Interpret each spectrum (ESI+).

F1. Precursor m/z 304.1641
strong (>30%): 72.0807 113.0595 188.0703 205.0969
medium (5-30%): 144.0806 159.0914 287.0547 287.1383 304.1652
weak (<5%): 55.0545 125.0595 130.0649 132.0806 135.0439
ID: Likely Val-trp, CC(C)C(N)C(=O)NC(Cc1c[nH]c2ccccc12)C(=O)O or a close isomer (C16H21N3O3, [M+H]+). Likely class: Carboxylic acids and derivatives. Estimated probability 0.79. It comes off at 2.5 min.
Candidates for C16H21N3O3 [M+H]+, with the chance of each: Val-trp, CC(C)C(N)C(=O)NC(Cc1c[nH]c2ccccc12)C(=O)O 79% | 2-(2-aminopentanoylamino)-3-(1H-indol-3-yl)propanoic acid, CCCC(N)C(=O)NC(Cc1c[nH]c2ccccc12)C(=O)O 4% | other 17%

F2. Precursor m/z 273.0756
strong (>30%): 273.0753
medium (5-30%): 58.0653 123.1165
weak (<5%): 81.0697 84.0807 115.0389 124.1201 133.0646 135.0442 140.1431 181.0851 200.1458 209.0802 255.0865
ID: Ion formula probably C15H13O5+. It comes off at 2.5 min.

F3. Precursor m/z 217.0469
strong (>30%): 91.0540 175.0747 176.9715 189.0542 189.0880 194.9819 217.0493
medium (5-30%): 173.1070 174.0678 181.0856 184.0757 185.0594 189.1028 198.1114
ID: Ion formula probably C12H9O4+. It comes off at 2.5 min.

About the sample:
Species: Alternaria
Acquired on: Q Exactive
Run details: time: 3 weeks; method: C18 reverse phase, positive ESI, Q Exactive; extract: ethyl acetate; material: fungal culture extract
Dataset: Chemical and Genetic Fungal Diversity
Keywords: LCMS, ALTERNARIA
